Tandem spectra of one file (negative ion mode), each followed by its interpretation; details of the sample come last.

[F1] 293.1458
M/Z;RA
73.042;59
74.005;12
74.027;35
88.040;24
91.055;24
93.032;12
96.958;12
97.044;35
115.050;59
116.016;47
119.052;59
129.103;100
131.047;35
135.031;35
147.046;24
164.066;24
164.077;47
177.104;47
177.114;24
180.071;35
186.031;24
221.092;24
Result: Small ions: 91.055 C7H7-, 88.040 C3H6NO2-. It comes off at 3.8 min.

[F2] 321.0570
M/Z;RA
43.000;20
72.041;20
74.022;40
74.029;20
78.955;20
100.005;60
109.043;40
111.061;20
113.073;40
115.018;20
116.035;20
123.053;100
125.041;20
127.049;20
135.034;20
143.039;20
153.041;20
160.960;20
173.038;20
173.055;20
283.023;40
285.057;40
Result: Small ions: 116.035 C4H6NO3-, 113.073 C5H9N2O-, 100.005 C3H2NO3-. It comes off at 3.8 min.

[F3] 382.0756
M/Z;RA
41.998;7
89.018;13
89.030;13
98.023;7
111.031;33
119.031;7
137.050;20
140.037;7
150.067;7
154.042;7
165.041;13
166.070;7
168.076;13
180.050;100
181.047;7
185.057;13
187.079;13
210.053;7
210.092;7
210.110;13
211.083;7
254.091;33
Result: Formula candidates: C12H20N3O7S2- (94% of fragment height). It comes off at 4.0 min.

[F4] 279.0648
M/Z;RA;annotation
41.998;33;CNO-
74.023;33;
89.026;67;
101.003;67;
111.022;33;
111.058;33;C5H7N2O-
115.021;33;C5H7OS-
119.054;67;C5H11OS-
143.048;67;C5H7N2O3-
144.870;33;
146.861;33;
153.017;33;C2H5N2O6-
153.034;67;C3H9N2O3S-
155.041;33;
172.016;100;
189.042;33;
207.052;67;
207.060;33;
279.063;67;C9H15N2O6S- precursor
Result: Ion C9H15N2O6S-, likely [M+HCOO]- of C8H14N2O4S; structure open. Likely class: Carboxylic acids and derivatives. This ion alone may not settle the call. Estimated probability 0.86. It comes off at 3.9 min.

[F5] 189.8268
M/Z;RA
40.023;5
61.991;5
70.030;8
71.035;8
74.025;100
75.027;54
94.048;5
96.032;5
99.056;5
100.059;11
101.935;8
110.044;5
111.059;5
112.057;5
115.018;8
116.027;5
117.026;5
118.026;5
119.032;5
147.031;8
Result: Unassigned. It comes off at 3.9 min.

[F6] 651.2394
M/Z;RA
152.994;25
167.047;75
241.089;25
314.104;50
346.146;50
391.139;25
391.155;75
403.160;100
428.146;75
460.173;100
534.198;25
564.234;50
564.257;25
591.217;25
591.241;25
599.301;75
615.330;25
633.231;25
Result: Losses from the precursor: H2O to 633.231, C2H4O2 to 591.217. It comes off at 3.7 min.

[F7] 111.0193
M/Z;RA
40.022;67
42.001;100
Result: Tentative composition C4H3N2O2-. Much of the strong signal is not assigned to this ion. It comes off at 4.0 min.

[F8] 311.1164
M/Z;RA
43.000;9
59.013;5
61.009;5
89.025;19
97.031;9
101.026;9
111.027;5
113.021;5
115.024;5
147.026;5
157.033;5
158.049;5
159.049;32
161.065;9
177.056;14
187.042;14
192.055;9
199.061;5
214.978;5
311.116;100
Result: Small ions: 89.025 C3H5O3-, 59.013 C2H3O2-. Possible markers: 89.025 (lactate). It comes off at 4.0 min.

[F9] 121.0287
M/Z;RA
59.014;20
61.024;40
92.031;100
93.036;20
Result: The ion is C7H5O2-. This scan alone may not settle the call. Much of the strong signal is not assigned to this ion. It comes off at 4.0 min.

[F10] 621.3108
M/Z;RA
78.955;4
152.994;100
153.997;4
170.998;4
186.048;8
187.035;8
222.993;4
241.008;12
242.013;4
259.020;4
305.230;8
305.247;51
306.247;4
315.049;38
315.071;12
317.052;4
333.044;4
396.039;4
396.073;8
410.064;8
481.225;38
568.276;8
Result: The ion is C29H50O12P-. This scan alone may not settle the call. It comes off at 3.9 min.

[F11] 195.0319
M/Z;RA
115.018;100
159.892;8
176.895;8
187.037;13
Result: Formula candidates: C9H8ClN2O- (41% of fragment height). The spectrum may be mixed. It comes off at 3.8 min.

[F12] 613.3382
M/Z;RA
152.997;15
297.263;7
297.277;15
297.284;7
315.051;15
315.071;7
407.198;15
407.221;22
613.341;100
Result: Tentatively the lipid LPI 19:0 (C28H55O12P, [M-H]-). It comes off at 4.0 min.

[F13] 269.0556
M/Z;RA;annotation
87.059;5;
115.020;100;
115.051;6;C4H7N2O2-
125.034;7;C5H5N2O2-
143.048;15;C5H7N2O3-
187.042;8;
Result: Ion C8H14ClN2O6-, likely [M+Cl]- of C8H14N2O6; structure open. This scan alone may not settle the call. Estimated probability 0.89. It comes off at 3.9 min.
Possible structures for C8H14N2O6 [M+Cl]- (probability): O=CNCC(=O)NC1OC(CO)C(O)C1O: 0.22 | O=CNCC(=O)NC1OCC(O)C(O)C1O (in silico): 0.09 | NC(=O)CN(C=O)C1OC(CO)C(O)C1O: 0.05 | something else: 0.64

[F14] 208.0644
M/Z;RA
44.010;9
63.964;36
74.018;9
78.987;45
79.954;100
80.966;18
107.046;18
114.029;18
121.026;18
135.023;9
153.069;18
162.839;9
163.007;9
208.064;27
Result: Tentative composition C7H14NO4S-. This scan alone may not settle the call. Much of the strong signal is not assigned to this ion. It comes off at 3.8 min.

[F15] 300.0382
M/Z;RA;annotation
74.024;5;C2H4NO2-
78.958;5;
79.959;5;
80.052;5;C5H6N-
80.964;11;HO3S-
88.041;11;C3H6NO2-
92.926;5;
96.959;62;HO4S-
100.038;8;
101.023;5;C4H5O3-
130.084;8;
130.094;8;
138.972;92;C2H3O5S-
143.118;13;
180.068;5;
180.983;13;
183.156;5;
185.055;5;
198.992;100;C4H7O7S-
211.140;8;
214.152;5;
256.198;8;
Result: Tentatively N-Acetylglucosamine 6-sulfate, CC(=O)NC1C(O)OC(COS(=O)(=O)O)C(O)C1O (C8H15NO9S, [M-H]-). Likely class: Organooxygen compounds. Estimated probability 0.68. It comes off at 3.8 min.
Possible structures for C8H15NO9S [M-H]- (probability): N-Acetylglucosamine 6-sulfate, CC(=O)NC1C(O)OC(COS(=O)(=O)O)C(O)C1O: 0.68 | N-Acetylgalactosamine 6-sulfate, CC(=O)NC(C=O)C(O)C(O)C(O)COS(=O)(=O)O: 0.03 | something else: 0.29

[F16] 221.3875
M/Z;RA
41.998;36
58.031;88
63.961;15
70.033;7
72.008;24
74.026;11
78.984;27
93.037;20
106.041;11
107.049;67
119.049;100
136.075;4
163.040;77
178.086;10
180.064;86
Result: Not annotated. It comes off at 3.8 min.

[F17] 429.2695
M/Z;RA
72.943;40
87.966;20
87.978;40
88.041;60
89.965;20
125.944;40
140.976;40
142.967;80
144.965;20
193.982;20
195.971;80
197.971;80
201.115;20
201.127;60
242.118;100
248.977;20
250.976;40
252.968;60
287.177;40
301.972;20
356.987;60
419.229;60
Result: Small ions: 88.041 C3H6NO2-. It comes off at 3.7 min.

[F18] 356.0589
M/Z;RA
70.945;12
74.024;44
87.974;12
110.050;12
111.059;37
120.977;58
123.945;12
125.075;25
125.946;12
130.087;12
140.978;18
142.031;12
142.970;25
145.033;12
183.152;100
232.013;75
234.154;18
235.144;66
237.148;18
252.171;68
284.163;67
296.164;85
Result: Small ions: 74.024 C2H4NO2-. Possible markers: 74.024 (glycinate). It comes off at 3.8 min.

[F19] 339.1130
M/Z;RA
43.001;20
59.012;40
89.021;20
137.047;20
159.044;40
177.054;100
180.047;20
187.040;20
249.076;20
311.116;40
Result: Formula candidates: C14H19N4O4S- (84% of fragment height). It comes off at 4.0 min.

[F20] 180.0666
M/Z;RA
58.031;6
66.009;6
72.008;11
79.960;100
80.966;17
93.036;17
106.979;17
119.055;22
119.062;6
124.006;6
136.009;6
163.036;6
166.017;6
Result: The ion is C9H10NO3-. This scan alone may not settle the call. Much of the strong signal is not assigned to this ion. It comes off at 3.8 min.

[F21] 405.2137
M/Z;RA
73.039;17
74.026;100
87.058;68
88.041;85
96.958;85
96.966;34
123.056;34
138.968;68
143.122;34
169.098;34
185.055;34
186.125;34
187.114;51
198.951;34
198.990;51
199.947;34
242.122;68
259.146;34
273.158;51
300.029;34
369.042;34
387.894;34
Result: Small ions: 88.041 C3H6NO2-, 87.058 C3H7N2O-, 74.026 C2H4NO2-. Possible markers: 74.026 (glycinate). It comes off at 3.8 min.

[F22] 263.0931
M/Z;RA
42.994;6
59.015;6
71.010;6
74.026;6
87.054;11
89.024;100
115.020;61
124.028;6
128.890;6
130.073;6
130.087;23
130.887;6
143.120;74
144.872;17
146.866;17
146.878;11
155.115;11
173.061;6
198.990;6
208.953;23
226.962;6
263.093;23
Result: Small ions: 143.120 C7H15N2O-, 89.024 C3H5O3-, 74.026 C2H4NO2-, 59.015 C2H3O2-. Possible markers: 89.024 (lactate). It comes off at 3.8 min.

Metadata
Sample origin: Homo sapiens
MS platform: ABI Sciex 6600 TripleTOF
Sample: strain: PLC/PRF/5 (PLC) hepatocellular carcinoma cell line; material: Cultured cells; genotype: circLARP2 knockout; chromatography: HILIC; ACQUITY UPLC BEH Amide (100 x 2.1mm,1.7um)
Data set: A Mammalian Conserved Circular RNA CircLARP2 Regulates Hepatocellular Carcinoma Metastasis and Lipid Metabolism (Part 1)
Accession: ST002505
